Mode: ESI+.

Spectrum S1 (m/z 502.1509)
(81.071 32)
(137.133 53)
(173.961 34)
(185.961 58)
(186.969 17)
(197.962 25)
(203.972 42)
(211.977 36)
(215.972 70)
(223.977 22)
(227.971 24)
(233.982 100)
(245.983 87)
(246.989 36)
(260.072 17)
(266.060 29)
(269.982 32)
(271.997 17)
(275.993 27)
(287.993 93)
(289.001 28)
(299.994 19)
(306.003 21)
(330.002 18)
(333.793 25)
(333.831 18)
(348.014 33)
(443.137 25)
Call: Small ions: 137.133 C10H17+, 81.071 C6H9+. Elutes at 312 s.

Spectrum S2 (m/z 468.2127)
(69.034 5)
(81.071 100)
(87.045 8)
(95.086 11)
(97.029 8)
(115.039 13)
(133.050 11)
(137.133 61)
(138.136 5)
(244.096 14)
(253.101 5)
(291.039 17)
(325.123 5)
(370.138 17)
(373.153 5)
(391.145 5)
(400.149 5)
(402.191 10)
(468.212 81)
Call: Ranked ion formulas (unconfirmed): C25H30N3O6+ 0.50. If right, neutral C25H29N3O6, [M+H]+. Assuming C25H30N3O6+: fragments: 402.191 C22H28NO6+, 400.149 C20H22N3O6+, 373.153 C23H21N2O3+, 370.138 C19H20N3O5+, 325.123 C23H17O2+, 253.101 C20H13+, 244.096 C14H14NO3+, 137.133 C10H17+, 133.050 C5H9O4+, 115.039 C5H7O3+, 97.029 C5H5O2+, 95.086 C7H11+, 87.045 C4H7O2+, 81.071 C6H9+, 69.034 C4H5O+. Elutes at 313 s.

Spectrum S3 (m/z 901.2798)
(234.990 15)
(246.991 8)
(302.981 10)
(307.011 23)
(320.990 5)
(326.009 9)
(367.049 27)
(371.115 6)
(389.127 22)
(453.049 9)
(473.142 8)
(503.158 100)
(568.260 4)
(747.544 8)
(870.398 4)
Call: Ion C43H49O21+, likely [M+H]+ of C43H48O21; structure open. This scan alone may not settle the call. (p = 0.86). Elutes at 314 s.
Peaks:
- 503.158 = C25H27O11+
- 453.049 = C15H17O16+

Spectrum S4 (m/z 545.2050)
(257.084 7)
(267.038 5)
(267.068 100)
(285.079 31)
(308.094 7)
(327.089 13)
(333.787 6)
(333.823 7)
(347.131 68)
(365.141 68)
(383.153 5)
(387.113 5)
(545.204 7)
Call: Best ion formula, uncertain: C28H33O11+. This scan alone may not settle the call. Elutes at 316 s.

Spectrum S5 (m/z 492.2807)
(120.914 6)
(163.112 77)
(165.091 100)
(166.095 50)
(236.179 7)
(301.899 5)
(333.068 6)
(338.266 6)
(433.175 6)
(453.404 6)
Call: Best ion formula, uncertain: C23H42NO10+. This ion alone may not settle the call. (p = 0.68). Elutes at 316 s.
Peaks:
- 165.091 = C10H13O2+
- 163.112 = C11H15O+

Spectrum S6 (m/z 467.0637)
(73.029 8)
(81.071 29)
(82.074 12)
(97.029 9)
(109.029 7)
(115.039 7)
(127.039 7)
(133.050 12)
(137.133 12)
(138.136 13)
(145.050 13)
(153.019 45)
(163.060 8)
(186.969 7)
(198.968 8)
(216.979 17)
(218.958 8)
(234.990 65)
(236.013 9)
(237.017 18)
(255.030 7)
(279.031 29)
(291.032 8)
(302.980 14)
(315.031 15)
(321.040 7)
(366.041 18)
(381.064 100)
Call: Precursor loses C3H2O3 to 381.064. Small ions: 137.133 C10H17+, 127.039 C6H7O3+, 115.039 C5H7O3+, 97.029 C5H5O2+, 81.071 C6H9+, 73.029 C3H5O2+. Elutes at 328 s.

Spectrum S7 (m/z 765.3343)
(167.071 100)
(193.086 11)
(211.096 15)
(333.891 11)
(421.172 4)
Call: Best ion formula, uncertain: C38H53O16+. This ion alone may not settle the call. (p = 0.64). Elutes at 345 s.
Peaks:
- 421.172 = C18H29O11+
- 211.096 = C11H15O4+
- 193.086 = C11H13O3+
- 167.071 = C9H11O3+

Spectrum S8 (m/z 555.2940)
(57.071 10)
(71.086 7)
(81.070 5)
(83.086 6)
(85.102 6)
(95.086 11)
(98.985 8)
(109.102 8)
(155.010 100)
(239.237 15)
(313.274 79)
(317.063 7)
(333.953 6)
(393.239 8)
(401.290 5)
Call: A weak lead: LPI 16:0, C25H49O12P, [M+H-H2O]+. (p = 0.68). Elutes at 404 s.
Peaks:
- 401.290 = C22H41O6+
- 393.239 = C19H38O6P+
- 317.063 = C9H18O10P+
- 313.274 = C19H37O3+
- 239.237 = C16H31O+
- 155.010 = C3H8O5P+
- 109.102 = C8H13+
- 98.985 = H4O4P+
- 95.086 = C7H11+
- 85.102 = C6H13+
- 83.086 = C6H11+
- 81.070 = C6H9+
- 71.086 = C5H11+
- 57.071 = C4H9+

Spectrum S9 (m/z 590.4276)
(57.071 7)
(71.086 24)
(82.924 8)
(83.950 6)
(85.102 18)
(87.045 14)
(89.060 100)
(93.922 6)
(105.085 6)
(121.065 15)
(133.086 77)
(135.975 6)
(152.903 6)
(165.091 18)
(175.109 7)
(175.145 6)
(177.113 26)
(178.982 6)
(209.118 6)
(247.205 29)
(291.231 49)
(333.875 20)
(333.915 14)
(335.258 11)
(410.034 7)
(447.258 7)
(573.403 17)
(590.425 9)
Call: Tentatively CCCCCCCCCc1ccc(OCCOCCOCCOCCOCCOCCOCCOCCO)cc1 or a related isomer (C31H56O9, [M+NH4]+). Likely class: Phenol ethers. (p = 0.52). Elutes at 414 s.
Structure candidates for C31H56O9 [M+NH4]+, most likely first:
- CCCCCCCCCc1ccc(OCCOCCOCCOCCOCCOCCOCCOCCO)cc1: 0.42
- CCCCCCC(C)(C)c1ccc(OCCOCCOCCOCCOCCOCCOCCOCCO)cc1: 0.07
- CCC(C)CCC(CC)c1ccc(OCCOCCOCCOCCOCCOCCOCCOCCO)cc1: 0.03
- something else: 0.48
Peaks:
- 590.425 = C31H60NO9+ precursor
- 573.403 = C31H57O9+ (NH3 lost)
- 447.258 = C22H39O9+
- 291.231 = C19H31O2+
- 247.205 = C17H27O+
- 209.118 = C12H17O3+
- 178.982 = C4H3O8+
- 165.091 = C10H13O2+
- 121.065 = C8H9O+
- 87.045 = C4H7O2+
- 85.102 = C6H13+
- 71.086 = C5H11+
- 57.071 = C4H9+

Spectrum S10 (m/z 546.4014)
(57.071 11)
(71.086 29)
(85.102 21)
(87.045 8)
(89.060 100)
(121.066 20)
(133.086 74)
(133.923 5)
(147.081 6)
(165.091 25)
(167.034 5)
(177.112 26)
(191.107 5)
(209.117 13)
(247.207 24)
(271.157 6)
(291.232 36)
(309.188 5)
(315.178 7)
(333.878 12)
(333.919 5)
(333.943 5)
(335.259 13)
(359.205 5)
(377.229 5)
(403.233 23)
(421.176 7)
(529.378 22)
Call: Tentatively CCCCCCCCCc1ccc(OCCOCCOCCOCCOCCOCCOCCO)cc1 or a related isomer (C29H52O8, [M+NH4]+). (p = 0.52). Elutes at 434 s.
Structure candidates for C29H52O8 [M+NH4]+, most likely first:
- CCCCCCCCCc1ccc(OCCOCCOCCOCCOCCOCCOCCO)cc1: 0.21
- CCCCCCC(C)(C)c1ccc(OCCOCCOCCOCCOCCOCCOCCO)cc1: 0.18
- something else: 0.61
Peaks:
- 403.233 = C20H35O8+
- 359.205 = C18H31O7+
- 291.232 = C19H31O2+
- 247.207 = C17H27O+
- 209.117 = C12H17O3+
- 191.107 = C12H15O2+
- 167.034 = C8H7O4+
- 165.091 = C10H13O2+
- 147.081 = C10H11O+
- 121.066 = C8H9O+
- 87.045 = C4H7O2+
- 85.102 = C6H13+
- 71.086 = C5H11+
- 57.071 = C4H9+

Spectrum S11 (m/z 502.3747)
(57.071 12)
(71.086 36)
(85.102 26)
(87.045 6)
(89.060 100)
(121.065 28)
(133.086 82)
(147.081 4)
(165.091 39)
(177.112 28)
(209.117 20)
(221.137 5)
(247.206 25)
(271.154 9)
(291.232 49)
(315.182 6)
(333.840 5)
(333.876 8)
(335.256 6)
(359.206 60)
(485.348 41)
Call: Tentatively CCCCCCCCCc1ccc(OCCOCCOCCOCCOCCOCCO)cc1 or a related isomer (C27H48O7, [M+NH4]+). Likely class: Benzene and substituted derivatives. (p = 0.51). Elutes at 438 s.
Structure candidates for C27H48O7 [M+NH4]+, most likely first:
- CCCCCCC(C)(C)c1ccc(OCCOCCOCCOCCOCCOCCO)cc1: 0.21
- CCCCCCCCCc1ccc(OCCOCCOCCOCCOCCOCCO)cc1: 0.14
- something else: 0.65
Peaks:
- 485.348 = C27H49O7+ (NH3 lost)
- 359.206 = C18H31O7+
- 315.182 = C16H27O6+
- 271.154 = C14H23O5+
- 247.206 = C17H27O+
- 209.117 = C12H17O3+
- 165.091 = C10H13O2+
- 147.081 = C10H11O+
- 121.065 = C8H9O+
- 87.045 = C4H7O2+
- 85.102 = C6H13+
- 71.086 = C5H11+
- 57.071 = C4H9+

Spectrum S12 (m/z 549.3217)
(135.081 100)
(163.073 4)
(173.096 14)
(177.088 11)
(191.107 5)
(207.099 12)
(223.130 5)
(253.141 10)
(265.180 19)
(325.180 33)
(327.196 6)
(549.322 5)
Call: Best ion formula, uncertain: C34H45O6+. (p = 0.54). Elutes at 443 s.
Peaks:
- 549.322 = C34H45O6+ precursor
- 327.196 = C21H27O3+
- 325.180 = C21H25O3+
- 265.180 = C16H25O3+
- 191.107 = C12H15O2+
- 173.096 = C12H13O+
- 135.081 = C9H11O+

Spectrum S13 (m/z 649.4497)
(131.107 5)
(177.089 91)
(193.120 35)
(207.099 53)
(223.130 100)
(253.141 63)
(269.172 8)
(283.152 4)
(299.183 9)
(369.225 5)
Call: Ranked ion formulas (unconfirmed): C32H66NaO11+ 0.28. Elutes at 449 s.

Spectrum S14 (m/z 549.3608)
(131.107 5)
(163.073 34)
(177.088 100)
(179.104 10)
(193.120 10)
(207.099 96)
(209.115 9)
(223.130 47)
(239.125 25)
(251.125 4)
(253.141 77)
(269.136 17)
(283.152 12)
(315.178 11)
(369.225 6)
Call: Ranked ion formulas (unconfirmed): C26H54NaO10+ 0.12. Small ions: 131.107 C7H15O2+. Elutes at 450 s.

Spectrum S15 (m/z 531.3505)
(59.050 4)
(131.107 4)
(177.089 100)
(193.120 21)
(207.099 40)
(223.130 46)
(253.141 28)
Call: Ranked ion formulas (unconfirmed): C26H52NaO9+ 0.30. Elutes at 452 s.

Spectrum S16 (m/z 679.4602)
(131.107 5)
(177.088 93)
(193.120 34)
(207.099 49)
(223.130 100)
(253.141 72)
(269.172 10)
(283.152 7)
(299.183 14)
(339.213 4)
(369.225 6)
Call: [M+Na]+ of C33H68O12, probably PPG (11), CC(O)COC(C)COC(C)COC(C)COC(C)COC(C)COC(C)COC(C)COC(C)COC(C)COC(C)CO. Likely class: Organooxygen compounds. This ion alone may not settle the call. (p = 0.82). Elutes at 457 s.
Peaks:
- 299.183 = C14H28NaO5+
- 269.172 = C13H26NaO4+
- 131.107 = C7H15O2+

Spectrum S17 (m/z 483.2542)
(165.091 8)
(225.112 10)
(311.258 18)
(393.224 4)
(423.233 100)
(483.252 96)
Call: Ranked ion formulas (unconfirmed): C20H39N2O11+ 0.51. Assuming C20H39N2O11+: assigned ions: 423.233 C18H35N2O9+, 393.224 C17H33N2O8+, 311.258 C19H35O3+, 225.112 C12H17O4+, 165.091 C10H13O2+. Precursor loses C2H4O2 to 423.233. Elutes at 459 s.

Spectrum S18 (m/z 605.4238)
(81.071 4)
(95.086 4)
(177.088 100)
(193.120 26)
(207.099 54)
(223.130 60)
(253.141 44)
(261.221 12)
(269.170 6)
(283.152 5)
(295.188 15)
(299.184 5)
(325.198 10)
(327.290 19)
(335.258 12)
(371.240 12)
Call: Ranked ion formulas (unconfirmed): C30H62NaO10+ 0.13. Elutes at 462 s.

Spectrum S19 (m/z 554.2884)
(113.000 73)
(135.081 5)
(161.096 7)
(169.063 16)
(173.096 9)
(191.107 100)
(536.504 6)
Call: Best ion formula, uncertain: C28H45NO8P+. (p = 0.54). Elutes at 465 s.
Peaks:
- 191.107 = C12H15O2+
- 173.096 = C12H13O+
- 169.063 = C5H14O4P+
- 161.096 = C11H13O+
- 135.081 = C9H11O+
- 113.000 = CH6O4P+

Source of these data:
Organism or sample type: Hamamelis vernalis
Instrument: Orbitrap Fusion
Run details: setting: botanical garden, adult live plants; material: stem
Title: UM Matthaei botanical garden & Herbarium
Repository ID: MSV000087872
